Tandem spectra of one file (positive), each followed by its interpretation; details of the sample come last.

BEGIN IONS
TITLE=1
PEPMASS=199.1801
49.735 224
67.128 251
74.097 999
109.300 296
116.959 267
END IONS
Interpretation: Composition C11H23N2O+; not identified further. A better scan would help confirm this. Much of the strong signal is not assigned to this ion. tR 13.1 min. Energy setting: 50.

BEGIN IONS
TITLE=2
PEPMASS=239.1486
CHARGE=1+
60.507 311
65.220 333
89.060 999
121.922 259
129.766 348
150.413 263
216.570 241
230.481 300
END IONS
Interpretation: Composition C10H23O6+; not identified further. A better scan would help confirm this. Much of the strong signal is not assigned to this ion. tR 13.0 min. Energy setting: 50.

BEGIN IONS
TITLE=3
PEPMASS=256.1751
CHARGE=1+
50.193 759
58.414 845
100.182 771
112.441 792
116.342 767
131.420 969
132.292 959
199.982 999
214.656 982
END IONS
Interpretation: Composition C10H26NO6+; not identified further. Another ion of the same compound would help confirm this. Much of the strong signal is not assigned to this ion. tR 13.1 min. Energy setting: 50.

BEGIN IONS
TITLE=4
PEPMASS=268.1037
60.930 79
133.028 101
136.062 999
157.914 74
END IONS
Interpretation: Best ion formula, uncertain: C10H14N5O4+. tR 13.1 min. Energy setting: 50.
Peak formulas, by exact mass: 136.062: C5H6N5+ (C5H8O4 lost)
Structure candidates for C10H13N5O4 [M+H]+, most likely first: 2-(hydroxymethyl)-5-(2-imino-1H-purin-9-yl)oxolane-3,4-diol, N=c1nc2c(c[nH]1)ncn2C1OC(CO)C(O)C1O, p=15% | Adenosine, Nc1ncnc2c1ncn2C1OC(CO)C(O)C1O, p=5% | 2-(6-aminopurin-9-yl)oxane-3,4,5-triol, Nc1ncnc2c1ncn2C1OCC(O)C(O)C1O, p=4% | something else, p=76%

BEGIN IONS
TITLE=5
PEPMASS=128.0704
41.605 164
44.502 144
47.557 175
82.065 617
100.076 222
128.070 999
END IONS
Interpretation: Composition C6H10NO2+; not identified further. Likely class: Carboxylic acids and derivatives. A better scan would help confirm this. tR 13.0 min. Energy setting: 50.
Peak formulas, by exact mass: 82.065: C5H8N+ (CH2O2 lost) | 100.076: C5H10NO+ (CO lost) | 128.070: precursor
Structure candidates for C6H9NO2 [M+H]+, most likely first: 5-methylidenepyrrolidine-2-carboxylic acid, C=C1CCC(C(=O)O)N1, p=7% | 2-azabicyclo[3.1.0]hexan-1-yl formate, O=COC12CC1CCN2, p=3% | something else, p=90%

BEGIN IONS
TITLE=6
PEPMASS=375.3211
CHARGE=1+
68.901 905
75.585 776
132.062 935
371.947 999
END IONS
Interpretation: Best ion formula, uncertain: C20H43N2O4+. A better scan would help confirm this. Much of the strong signal is not assigned to this ion. tR 13.0 min. Energy setting: 50.

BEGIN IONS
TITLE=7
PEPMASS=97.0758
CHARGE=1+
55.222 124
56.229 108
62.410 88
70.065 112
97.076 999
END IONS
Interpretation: Composition C5H9N2+; not identified further. Possibly formed in the source. tR 13.0 min. Energy setting: 50.

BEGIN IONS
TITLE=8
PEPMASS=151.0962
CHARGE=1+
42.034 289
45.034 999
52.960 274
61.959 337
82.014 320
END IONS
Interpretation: C6H15O4+; most likely C6H14O4 as [M+H]+. No structure assigned. Much of the strong signal is not assigned to this ion. tR 13.0 min. Energy setting: 50.

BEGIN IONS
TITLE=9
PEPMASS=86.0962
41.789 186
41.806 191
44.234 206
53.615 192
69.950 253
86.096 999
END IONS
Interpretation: Composition C5H12N+; not identified further. A better scan would help confirm this. tR 13.0 min. Energy setting: 50.

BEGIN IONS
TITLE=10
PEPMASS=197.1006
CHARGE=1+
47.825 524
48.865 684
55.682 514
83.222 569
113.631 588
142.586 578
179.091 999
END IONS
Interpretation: Composition C6H14N4NaO2+; not identified further. A better scan would help confirm this. Much of the strong signal is not assigned to this ion. tR 13.1 min. Energy setting: 50.

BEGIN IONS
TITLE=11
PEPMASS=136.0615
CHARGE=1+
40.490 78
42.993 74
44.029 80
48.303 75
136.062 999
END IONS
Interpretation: Composition C5H6N5+; not identified further. A better scan would help confirm this. tR 13.0 min. Energy setting: 50.

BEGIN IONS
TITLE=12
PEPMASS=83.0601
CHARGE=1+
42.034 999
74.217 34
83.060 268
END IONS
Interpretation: Composition C4H7N2+; not identified further. tR 13.1 min. Energy setting: 50.
Peak formulas, by exact mass: 42.034: C2H4N+ (C2H3N lost) | 83.060: precursor

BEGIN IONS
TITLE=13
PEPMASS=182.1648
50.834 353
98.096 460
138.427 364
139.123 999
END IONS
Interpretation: Composition C10H20N3+; not identified further. tR 13.0 min. Energy setting: 50.
Peak formulas, by exact mass: 98.096: C6H12N+ (C4H8N2 lost) | 139.123: C8H15N2+ (C2H5N lost)

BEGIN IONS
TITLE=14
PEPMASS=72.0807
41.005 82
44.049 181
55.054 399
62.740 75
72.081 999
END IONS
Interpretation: C4H10N+; most likely C4H9N as [M+H]+. No structure assigned. tR 13.0 min. Energy setting: 50.
Peak formulas, by exact mass: 44.049: C2H6N+ (C2H4 lost) | 55.054: C4H7+ (NH3 lost) | 72.081: precursor
Structure candidates for C4H9N [M+H]+, most likely first: Pyrrolidine, C1CCNC1, p=18% | but-1-en-2-amine, C=C(N)CC, p=3% | something else, p=79%

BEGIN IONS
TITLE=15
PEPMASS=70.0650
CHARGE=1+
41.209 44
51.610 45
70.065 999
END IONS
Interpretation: Best ion formula, uncertain: C4H8N+. A better scan would help confirm this. tR 13.1 min. Energy setting: 50.

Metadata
Sample origin: Homo sapiens (uninfected)
MS platform: Thermo Orbitrap Exploris 240
Material: red blood cells
Time: 12 h
Treatment: vehicle (DMSO)
Health: uninfected
This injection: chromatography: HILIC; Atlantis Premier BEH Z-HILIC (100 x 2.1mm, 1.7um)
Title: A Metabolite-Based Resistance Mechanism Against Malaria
